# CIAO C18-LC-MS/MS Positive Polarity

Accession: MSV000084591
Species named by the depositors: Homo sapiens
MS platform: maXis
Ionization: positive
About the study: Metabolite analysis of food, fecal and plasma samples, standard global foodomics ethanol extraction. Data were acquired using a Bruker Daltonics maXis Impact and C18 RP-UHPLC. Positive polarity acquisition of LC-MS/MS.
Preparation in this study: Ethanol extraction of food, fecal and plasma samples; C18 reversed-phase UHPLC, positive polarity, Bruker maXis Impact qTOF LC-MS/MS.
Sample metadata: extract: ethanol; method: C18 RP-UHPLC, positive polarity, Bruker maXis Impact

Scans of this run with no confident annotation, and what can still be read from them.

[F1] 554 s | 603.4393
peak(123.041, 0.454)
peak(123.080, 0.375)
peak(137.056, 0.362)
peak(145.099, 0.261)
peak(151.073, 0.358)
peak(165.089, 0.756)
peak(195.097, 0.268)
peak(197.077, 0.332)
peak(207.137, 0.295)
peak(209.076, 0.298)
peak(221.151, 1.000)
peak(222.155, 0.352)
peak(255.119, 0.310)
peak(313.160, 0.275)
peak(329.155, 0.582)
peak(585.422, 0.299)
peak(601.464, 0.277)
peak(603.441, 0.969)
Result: Mass differences fit H2O to 585.422.

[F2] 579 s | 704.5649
peak(123.040, 0.132)
peak(123.078, 0.053)
peak(197.078, 0.070) "C10H13O4+"
peak(242.247, 0.139) "C15H32NO+"
peak(252.267, 0.145) "C17H34N+"
peak(255.119, 0.069) "C13H19O5+"
peak(270.277, 0.297) "C17H36NO+"
peak(271.280, 0.066)
peak(288.289, 0.140) "C17H38NO2+"
peak(329.155, 0.075) "C16H25O7+"
peak(385.181, 0.052)
peak(387.200, 0.056)
peak(476.483, 0.055) "C32H62NO+"
peak(494.492, 1.000) "C32H64NO2+"
peak(495.495, 0.396)
peak(496.495, 0.058)
peak(512.501, 0.403) "C32H66NO3+"
peak(513.503, 0.125)
Result: Probably HexCer 33:0;O3, C39H77NO9, as [M+H]+.

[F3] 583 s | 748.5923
peak(123.040, 0.051)
peak(181.083, 0.038)
peak(197.077, 0.040) "C10H13O4+"
peak(252.267, 0.124) "C17H34N+"
peak(255.121, 0.039)
peak(264.268, 0.043) "C18H34N+"
peak(268.263, 0.074) "C17H34NO+"
peak(270.277, 0.289) "C17H36NO+"
peak(271.283, 0.047)
peak(288.287, 0.088) "C17H38NO2+"
peak(520.507, 0.220) "C34H66NO2+"
peak(521.511, 0.081)
peak(538.518, 1.000) "C34H68NO3+"
peak(539.521, 0.357)
peak(540.526, 0.081)
peak(556.528, 0.612) "C34H70NO4+"
peak(557.531, 0.227)
peak(558.535, 0.036)
Result: Probably HexCer 35:0;O4, C41H81NO10, as [M+H]+.

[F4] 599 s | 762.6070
peak(97.063, 0.083) "C6H9O+"
peak(123.040, 0.151)
peak(181.082, 0.086)
peak(197.076, 0.106)
peak(255.119, 0.127) "C13H19O5+"
peak(266.283, 0.117) "C18H36N+"
peak(284.293, 0.229) "C18H38NO+"
peak(329.156, 0.088) "C16H25O7+"
peak(387.196, 0.097) "C19H31O8+"
peak(534.524, 0.197) "C35H68NO2+"
peak(535.526, 0.105)
peak(550.519, 0.170) "C35H68NO3+"
peak(552.535, 1.000) "C35H70NO3+"
peak(553.537, 0.441)
peak(554.541, 0.110)
peak(568.526, 0.121) "C35H70NO4+"
peak(570.543, 0.705) "C35H72NO4+"
peak(571.546, 0.288)
Result: Probably HexCer 36:0;O4, C42H83NO10, as [M+H]+.

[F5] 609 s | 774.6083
peak(123.040, 0.146)
peak(123.079, 0.071)
peak(137.056, 0.101)
peak(197.078, 0.100) "C10H13O4+"
peak(209.078, 0.080) "C11H13O4+"
peak(255.118, 0.092) "C13H19O5+"
peak(278.285, 0.106)
peak(296.294, 0.290) "C19H38NO+"
peak(314.304, 0.074) "C19H40NO2+"
peak(399.199, 0.081) "C20H31O8+"
peak(403.192, 0.070) "C19H31O9+"
peak(415.193, 0.097) "C20H31O9+"
peak(546.522, 0.187) "C36H68NO2+"
peak(547.526, 0.082)
peak(564.536, 1.000) "C36H70NO3+"
peak(565.537, 0.387)
peak(582.544, 0.633) "C36H72NO4+"
peak(583.547, 0.328)
Result: Probably HexCer 37:1;O4, C43H83NO10, as [M+H]+.

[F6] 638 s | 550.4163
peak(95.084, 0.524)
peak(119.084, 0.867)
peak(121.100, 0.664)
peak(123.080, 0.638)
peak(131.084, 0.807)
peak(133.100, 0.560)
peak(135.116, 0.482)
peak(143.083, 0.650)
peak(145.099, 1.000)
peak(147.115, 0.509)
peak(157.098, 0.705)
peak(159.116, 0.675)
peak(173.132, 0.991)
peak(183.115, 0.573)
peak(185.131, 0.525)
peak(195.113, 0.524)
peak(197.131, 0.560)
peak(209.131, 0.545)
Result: Small ions: 159.116 C12H15+, 135.116 C10H15+.

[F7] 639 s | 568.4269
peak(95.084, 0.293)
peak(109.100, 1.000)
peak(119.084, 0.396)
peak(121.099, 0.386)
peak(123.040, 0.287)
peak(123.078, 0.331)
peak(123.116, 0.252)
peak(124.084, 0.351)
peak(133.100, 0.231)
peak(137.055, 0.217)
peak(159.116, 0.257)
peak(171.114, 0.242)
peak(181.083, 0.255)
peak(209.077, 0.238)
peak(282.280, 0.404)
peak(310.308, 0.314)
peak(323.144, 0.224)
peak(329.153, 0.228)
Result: Small ions: 123.116 C9H15+.

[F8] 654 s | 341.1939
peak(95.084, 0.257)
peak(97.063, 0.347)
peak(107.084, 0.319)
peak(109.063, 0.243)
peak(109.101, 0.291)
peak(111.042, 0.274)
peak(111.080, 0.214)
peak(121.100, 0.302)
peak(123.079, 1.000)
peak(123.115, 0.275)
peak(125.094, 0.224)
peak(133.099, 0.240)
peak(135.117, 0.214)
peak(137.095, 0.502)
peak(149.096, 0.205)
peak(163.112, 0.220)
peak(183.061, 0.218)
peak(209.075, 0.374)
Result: Small ions: 135.117 C10H15+, 109.101 C8H13+.

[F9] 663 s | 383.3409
peak(97.063, 0.011)
peak(109.100, 0.011)
peak(123.040, 0.011)
peak(123.079, 0.017)
peak(137.093, 0.012)
peak(173.106, 0.039) "C11H13N2+"
peak(174.113, 0.030)
peak(186.114, 0.046)
peak(187.122, 0.637) "C12H15N2+"
peak(188.125, 0.086)
peak(199.121, 0.035) "C13H15N2+"
peak(200.128, 0.037)
peak(201.134, 0.009)
peak(213.138, 0.036) "C14H17N2+"
peak(255.119, 0.011)
peak(368.318, 0.077)
peak(369.321, 0.019)
peak(383.341, 1.000) "C26H43N2+ (precursor)"
Result: Best ion formula, uncertain: C26H43N2+.

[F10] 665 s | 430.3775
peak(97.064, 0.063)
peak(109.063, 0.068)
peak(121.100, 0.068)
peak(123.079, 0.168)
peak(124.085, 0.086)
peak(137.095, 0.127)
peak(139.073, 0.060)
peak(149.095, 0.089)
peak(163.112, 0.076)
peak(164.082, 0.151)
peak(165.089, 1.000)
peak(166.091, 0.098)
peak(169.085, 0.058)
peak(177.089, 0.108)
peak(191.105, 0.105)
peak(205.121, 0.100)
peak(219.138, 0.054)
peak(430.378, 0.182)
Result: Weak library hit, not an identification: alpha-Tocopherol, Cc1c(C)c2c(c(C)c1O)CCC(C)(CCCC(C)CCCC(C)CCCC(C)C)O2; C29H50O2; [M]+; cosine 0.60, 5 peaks. Formula candidates: C27H48N3O+ 0.21.

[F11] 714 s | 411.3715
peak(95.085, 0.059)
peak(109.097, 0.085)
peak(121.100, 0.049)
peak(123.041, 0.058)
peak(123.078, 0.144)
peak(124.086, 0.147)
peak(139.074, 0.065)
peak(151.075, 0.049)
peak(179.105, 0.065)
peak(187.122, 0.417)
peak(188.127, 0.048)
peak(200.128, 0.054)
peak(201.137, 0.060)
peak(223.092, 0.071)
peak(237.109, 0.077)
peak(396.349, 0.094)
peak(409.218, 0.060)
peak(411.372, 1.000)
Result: Small ions: 121.100 C9H13+, 95.085 C7H11+.

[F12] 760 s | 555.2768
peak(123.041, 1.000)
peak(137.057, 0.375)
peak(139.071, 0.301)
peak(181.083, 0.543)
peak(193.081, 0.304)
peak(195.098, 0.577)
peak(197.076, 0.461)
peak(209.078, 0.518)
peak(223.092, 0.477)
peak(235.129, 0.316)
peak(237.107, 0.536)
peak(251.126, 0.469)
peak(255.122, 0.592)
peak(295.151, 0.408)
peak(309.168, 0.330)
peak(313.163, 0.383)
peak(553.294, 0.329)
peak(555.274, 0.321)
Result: Formula candidates: C26H44NaO11+ 0.10.

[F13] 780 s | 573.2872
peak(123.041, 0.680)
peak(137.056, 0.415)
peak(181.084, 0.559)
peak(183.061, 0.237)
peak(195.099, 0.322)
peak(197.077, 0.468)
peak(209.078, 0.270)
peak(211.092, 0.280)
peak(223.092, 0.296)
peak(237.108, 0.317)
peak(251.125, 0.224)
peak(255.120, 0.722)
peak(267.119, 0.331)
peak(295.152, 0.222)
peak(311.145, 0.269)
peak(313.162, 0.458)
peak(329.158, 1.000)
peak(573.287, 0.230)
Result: Formula candidates: C26H46NaO12+ 0.10.

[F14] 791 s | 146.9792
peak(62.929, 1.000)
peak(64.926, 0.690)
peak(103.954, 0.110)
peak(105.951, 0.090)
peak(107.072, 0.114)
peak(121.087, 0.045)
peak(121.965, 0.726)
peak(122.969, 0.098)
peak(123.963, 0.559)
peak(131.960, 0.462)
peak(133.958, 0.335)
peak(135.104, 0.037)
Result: Likely inorganic or metal-containing ion.
